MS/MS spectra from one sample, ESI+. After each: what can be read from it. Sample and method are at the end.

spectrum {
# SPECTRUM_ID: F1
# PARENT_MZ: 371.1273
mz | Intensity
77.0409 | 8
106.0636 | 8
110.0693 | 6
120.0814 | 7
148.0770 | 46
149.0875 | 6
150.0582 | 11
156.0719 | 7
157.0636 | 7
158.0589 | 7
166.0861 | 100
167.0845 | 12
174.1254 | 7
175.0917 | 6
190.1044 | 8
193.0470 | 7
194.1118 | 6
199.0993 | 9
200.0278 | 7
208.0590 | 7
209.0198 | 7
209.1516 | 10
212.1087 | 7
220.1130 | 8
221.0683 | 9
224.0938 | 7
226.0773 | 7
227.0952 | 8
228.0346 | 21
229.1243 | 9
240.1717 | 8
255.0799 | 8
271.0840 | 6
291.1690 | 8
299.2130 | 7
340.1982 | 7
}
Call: By mass alone: 166.0861 C9H12NO2+. No confident formula. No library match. Eluted at 3.3 min.

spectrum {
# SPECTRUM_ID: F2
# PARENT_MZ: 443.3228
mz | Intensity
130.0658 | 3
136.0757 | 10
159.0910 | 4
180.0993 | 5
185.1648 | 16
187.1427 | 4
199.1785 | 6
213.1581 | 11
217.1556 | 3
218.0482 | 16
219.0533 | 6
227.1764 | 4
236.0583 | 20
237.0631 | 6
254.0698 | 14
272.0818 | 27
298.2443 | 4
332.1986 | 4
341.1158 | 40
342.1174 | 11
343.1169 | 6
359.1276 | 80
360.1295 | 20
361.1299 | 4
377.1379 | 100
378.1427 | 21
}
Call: Ion formula probably C22H43N4O5+. This spectrum alone may not be enough to confirm it. Some main peaks are unassigned, so the spectrum may be mixed. Eluted at 3.5 min.

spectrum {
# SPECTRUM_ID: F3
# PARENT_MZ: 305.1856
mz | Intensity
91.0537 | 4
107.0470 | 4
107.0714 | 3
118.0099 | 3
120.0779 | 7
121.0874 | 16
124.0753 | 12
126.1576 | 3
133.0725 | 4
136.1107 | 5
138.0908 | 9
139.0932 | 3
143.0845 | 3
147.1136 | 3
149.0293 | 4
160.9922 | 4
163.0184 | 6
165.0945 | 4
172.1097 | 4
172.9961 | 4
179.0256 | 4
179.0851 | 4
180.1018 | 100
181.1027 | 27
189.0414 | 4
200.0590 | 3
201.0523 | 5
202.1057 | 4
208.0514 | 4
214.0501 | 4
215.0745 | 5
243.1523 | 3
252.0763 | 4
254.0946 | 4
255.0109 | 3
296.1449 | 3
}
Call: Ion C17H25N2O3+, likely [M+H]+ of C17H24N2O3; structure open. Eluted at 3.6 min.
Peaks: 180.1018 = C10H14NO2+; 138.0908 = C8H12NO+; 124.0753 = C7H10NO+; 121.0874 = C8H11N+•

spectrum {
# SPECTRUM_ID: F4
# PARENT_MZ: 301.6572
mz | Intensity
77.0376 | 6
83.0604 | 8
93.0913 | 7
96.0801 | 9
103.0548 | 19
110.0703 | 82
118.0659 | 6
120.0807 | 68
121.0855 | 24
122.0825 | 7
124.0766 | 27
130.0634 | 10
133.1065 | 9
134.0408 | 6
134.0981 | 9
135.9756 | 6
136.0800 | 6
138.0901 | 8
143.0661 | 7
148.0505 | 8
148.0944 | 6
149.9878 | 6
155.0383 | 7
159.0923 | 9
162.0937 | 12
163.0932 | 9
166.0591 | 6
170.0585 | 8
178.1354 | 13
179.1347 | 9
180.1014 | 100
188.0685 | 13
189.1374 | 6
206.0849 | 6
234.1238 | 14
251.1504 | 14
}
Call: By mass alone: 96.0801 C6H10N+, 83.0604 C4H7N2+. No confident formula. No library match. Eluted at 3.5 min.

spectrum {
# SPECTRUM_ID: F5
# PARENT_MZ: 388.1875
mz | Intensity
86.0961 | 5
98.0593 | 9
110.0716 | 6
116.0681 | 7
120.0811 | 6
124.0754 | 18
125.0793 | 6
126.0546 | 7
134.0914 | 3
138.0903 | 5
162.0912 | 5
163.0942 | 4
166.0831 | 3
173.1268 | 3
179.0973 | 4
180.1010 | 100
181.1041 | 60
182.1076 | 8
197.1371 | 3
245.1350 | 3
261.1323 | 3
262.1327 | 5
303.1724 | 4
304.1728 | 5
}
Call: By mass alone: 126.0546 C6H8NO2+, 124.0754 C7H10NO+, 120.0811 C8H10N+, 86.0961 C5H12N+. No confident formula. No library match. Eluted at 3.5 min.

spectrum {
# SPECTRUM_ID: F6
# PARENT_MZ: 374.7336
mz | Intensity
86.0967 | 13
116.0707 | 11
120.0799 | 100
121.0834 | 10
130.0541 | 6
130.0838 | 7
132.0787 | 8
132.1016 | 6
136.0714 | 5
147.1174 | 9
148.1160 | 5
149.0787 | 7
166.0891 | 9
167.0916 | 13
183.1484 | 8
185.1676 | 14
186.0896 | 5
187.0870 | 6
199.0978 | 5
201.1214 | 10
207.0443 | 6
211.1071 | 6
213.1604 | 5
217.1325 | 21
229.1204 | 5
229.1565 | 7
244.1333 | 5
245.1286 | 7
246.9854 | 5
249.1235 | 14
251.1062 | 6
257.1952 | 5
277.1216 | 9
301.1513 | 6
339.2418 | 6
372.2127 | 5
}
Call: By mass alone: 132.1016 C6H14NO2+, 120.0799 C8H10N+, 116.0707 C5H10NO2+, 86.0967 C5H12N+. No confident formula. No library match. Eluted at 3.3 min.

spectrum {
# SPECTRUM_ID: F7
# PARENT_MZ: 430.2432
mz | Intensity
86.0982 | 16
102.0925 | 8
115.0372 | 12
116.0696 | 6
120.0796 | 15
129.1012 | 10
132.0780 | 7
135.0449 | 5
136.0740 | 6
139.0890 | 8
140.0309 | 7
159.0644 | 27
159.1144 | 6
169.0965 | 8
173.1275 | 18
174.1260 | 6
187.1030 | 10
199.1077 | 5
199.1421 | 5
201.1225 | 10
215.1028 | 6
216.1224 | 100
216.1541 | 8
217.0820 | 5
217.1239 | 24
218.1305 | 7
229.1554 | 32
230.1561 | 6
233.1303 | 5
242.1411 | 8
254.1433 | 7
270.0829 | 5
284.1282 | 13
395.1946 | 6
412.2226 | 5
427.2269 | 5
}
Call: Ion formula probably C21H36NO8+. Eluted at 3.4 min.
Peaks: 216.1224 = C10H18NO4+; 159.0644 = C7H11O4+; 120.0796 = C8H10N+; 116.0696 = C5H10NO2+

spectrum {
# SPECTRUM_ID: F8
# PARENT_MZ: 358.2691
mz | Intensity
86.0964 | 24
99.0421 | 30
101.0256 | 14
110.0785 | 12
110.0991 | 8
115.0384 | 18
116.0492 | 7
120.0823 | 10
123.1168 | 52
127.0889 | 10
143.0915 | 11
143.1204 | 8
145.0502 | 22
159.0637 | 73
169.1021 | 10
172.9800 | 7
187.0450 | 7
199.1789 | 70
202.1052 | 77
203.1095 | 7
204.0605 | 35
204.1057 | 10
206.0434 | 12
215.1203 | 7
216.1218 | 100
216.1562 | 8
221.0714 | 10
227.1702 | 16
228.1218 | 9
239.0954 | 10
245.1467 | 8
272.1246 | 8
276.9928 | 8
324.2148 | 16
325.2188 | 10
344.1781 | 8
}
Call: Ion formula probably C18H36N3O4+. This scan alone may not settle the call. Eluted at 3.5 min.
Peaks: 228.1218 = C11H18NO4+; 216.1218 = C10H18NO4+; 123.1168 = C9H15+; 116.0492 = C8H6N+; 115.0384 = C5H7O3+; 86.0964 = C5H12N+

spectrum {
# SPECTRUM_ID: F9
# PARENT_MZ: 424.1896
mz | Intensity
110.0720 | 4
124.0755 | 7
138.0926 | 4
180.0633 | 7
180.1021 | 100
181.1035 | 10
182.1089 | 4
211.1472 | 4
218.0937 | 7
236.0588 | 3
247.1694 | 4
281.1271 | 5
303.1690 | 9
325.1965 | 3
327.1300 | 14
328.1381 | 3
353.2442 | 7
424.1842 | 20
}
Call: Ion formula probably C20H30N3O5S+. This scan alone may not settle the call. Eluted at 3.6 min.
Peaks: 424.1842 = C20H30N3O5S+ precursor; 303.1690 = C17H23N2O3+; 281.1271 = C17H17N2O2+; 180.1021 = C10H14NO2+; 124.0755 = C7H10NO+

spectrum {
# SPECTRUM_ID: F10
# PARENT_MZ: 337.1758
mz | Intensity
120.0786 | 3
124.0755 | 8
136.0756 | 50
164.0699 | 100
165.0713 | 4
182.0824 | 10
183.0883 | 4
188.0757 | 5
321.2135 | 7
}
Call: Ion formula probably C17H25N2O5+. This spectrum alone may not be enough to confirm it. Eluted at 3.6 min.
Peaks: 182.0824 = C12H10N2+•; 164.0699 = C9H10NO2+; 136.0756 = C8H10NO+; 124.0755 = C7H10NO+

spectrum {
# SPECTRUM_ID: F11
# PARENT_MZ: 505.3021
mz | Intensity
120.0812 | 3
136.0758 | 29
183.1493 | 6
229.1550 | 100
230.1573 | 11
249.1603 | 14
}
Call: [M+H]+ of C26H40N4O6; a weak lead is CCC(C)C(NC(=O)C1CCCN1C(=O)C(NC(=O)C(N)Cc1ccc(O)cc1)C(C)CC)C(=O)O or something close to it. Eluted at 3.4 min.
Candidates for C26H40N4O6 [M+H]+, with the chance of each: CCC(C)C(NC(=O)C1CCCN1C(=O)C(NC(=O)C(N)Cc1ccc(O)cc1)C(C)CC)C(=O)O, p=38%; CCC(C)C(NC(=O)C1CCCN1C(=O)C(CC(C)C)NC(=O)C(N)Cc1ccc(O)cc1)C(=O)O (in silico), p=3%; CCC(C)C(NC(=O)C(N)Cc1ccc(O)cc1)C(=O)N1CCCC1C(=O)NC(CC(C)C)C(=O)O (in silico), p=3%; other, p=56%
Peaks: 229.1550 = C11H21N2O3+; 183.1493 = C10H19N2O+; 136.0758 = C8H10NO+

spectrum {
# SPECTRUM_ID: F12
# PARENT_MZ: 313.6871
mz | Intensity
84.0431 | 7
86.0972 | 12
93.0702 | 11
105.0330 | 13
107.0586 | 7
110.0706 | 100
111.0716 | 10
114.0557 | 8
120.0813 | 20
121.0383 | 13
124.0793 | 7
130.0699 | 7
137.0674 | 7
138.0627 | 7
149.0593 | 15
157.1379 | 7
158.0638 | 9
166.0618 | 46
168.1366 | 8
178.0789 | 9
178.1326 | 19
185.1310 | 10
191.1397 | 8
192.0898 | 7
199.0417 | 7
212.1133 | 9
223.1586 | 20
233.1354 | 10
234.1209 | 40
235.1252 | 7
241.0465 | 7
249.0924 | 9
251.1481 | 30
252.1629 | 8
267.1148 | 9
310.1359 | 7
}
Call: By mass alone: 110.0706 C5H8N3+, 93.0702 C7H9+. No confident formula. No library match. Eluted at 3.6 min.

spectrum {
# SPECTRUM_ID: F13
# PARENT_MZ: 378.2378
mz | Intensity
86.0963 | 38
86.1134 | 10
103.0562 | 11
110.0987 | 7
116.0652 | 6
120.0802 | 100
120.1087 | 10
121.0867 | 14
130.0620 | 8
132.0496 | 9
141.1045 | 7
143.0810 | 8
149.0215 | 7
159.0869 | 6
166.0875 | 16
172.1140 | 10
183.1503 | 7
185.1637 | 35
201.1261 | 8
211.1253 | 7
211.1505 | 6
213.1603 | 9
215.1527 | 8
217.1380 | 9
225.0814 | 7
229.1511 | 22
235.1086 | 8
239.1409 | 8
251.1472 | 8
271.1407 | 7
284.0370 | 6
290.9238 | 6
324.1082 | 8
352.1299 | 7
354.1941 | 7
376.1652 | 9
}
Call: [M+H]+ of C20H31N3O4; a weak lead is Leu-Val-Phe, CC(C)CC(N)C(=O)NC(C(=O)NC(Cc1ccccc1)C(=O)O)C(C)C or something close to it. Eluted at 3.3 min.
Candidates for C20H31N3O4 [M+H]+, with the chance of each: Leu-Val-Phe, CC(C)CC(N)C(=O)NC(C(=O)NC(Cc1ccccc1)C(=O)O)C(C)C, p=21%; Val-Ile-Phe, CCC(C)C(NC(=O)C(N)C(C)C)C(=O)NC(Cc1ccccc1)C(=O)O, p=7%; Ile-Val-Phe, CCC(C)C(N)C(=O)NC(C(=O)NC(Cc1ccccc1)C(=O)O)C(C)C, p=6%; Val-Leu-Phe, CC(C)CC(NC(=O)C(N)C(C)C)C(=O)NC(Cc1ccccc1)C(=O)O, p=6%; other, p=60%
Peaks: 201.1261 = C14H17O+; 185.1637 = C10H21N2O+; 143.0810 = C6H11N2O2+; 120.0802 = C8H10N+; 86.0963 = C5H12N+

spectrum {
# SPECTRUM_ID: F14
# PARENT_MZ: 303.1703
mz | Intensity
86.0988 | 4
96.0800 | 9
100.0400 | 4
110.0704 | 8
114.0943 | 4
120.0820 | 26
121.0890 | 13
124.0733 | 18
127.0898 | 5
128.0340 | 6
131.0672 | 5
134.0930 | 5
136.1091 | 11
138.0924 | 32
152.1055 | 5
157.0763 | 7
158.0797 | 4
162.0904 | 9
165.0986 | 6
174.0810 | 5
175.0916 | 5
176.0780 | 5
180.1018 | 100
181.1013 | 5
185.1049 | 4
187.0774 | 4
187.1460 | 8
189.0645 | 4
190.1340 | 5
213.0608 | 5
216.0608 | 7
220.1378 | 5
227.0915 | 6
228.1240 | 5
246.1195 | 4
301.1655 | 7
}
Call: Ion formula probably C17H23N2O3+. Eluted at 3.5 min.
Peaks: 189.0645 = C10H9N2O2+; 181.1013 = C14H13+; 180.1018 = C10H14NO2+; 162.0904 = C10H12NO+; 157.0763 = C10H9N2+; 128.0340 = C5H6NO3+; 121.0890 = C8H11N+•; 100.0400 = C4H6NO2+; 96.0800 = C6H10N+

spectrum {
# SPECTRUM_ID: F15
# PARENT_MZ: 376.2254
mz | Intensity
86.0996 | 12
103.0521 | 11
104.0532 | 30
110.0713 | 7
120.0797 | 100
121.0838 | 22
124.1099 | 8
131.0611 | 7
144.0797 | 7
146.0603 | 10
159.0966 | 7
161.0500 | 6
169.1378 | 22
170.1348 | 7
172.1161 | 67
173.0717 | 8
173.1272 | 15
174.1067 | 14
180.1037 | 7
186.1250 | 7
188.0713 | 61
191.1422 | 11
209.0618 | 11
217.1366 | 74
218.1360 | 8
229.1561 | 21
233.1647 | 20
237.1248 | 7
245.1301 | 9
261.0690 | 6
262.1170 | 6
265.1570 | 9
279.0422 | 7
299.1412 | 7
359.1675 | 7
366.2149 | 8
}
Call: Ion formula probably C17H34N3O4S+. This scan alone may not settle the call. Eluted at 3.4 min.
Candidates for C17H33N3O4S [M+H]+, with the chance of each: Met-Leu-Leu, CSCCC(N)C(=O)NC(CC(C)C)C(=O)NC(CC(C)C)C(=O)O, p=10%; Met-Ile-Ile, CCC(C)C(NC(=O)C(NC(=O)C(N)CCSC)C(C)CC)C(=O)O, p=8%; Met-Ile-Leu, CCC(C)C(NC(=O)C(N)CCSC)C(=O)NC(CC(C)C)C(=O)O, p=6%; Leu-Met-Leu, CSCCC(NC(=O)C(N)CC(C)C)C(=O)NC(CC(C)C)C(=O)O, p=3%; Met-Leu-Ile, CCC(C)C(NC(=O)C(CC(C)C)NC(=O)C(N)CCSC)C(=O)O, p=3%; other, p=70%
Peaks: 299.1412 = C14H23N2O3S+ (C3H11NO lost); 265.1570 = C11H25N2O3S+; 233.1647 = C14H21N2O+; 229.1561 = C14H19N3+•; 217.1366 = C10H21N2OS+; 191.1422 = C13H19O+; 173.1272 = C8H17N2O2+; 146.0603 = C9H8NO+; 144.0797 = C10H10N+; 120.0797 = C8H10N+; 110.0713 = C5H8N3+; 104.0532 = C4H10NS+

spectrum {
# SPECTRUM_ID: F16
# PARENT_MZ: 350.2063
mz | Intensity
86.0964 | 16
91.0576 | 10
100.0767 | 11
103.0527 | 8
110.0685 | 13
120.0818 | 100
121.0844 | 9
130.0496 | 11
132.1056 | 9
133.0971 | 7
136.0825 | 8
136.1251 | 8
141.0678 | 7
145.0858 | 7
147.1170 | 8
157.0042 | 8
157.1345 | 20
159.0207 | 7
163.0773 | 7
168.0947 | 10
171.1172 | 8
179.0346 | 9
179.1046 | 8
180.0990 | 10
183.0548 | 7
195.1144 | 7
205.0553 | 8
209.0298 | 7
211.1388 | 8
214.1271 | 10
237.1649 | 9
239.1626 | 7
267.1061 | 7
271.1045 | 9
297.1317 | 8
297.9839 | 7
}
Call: Ion C18H28N3O4+, likely [M+H]+ of C18H27N3O4; structure open. Eluted at 3.3 min.

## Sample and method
Organism or sample type: Mus musculus
Mass spectrometer: impact
Health: healthy
Method: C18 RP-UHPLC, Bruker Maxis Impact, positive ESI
Extract: methanol-water (1:1)
Material: caecum tissue
Data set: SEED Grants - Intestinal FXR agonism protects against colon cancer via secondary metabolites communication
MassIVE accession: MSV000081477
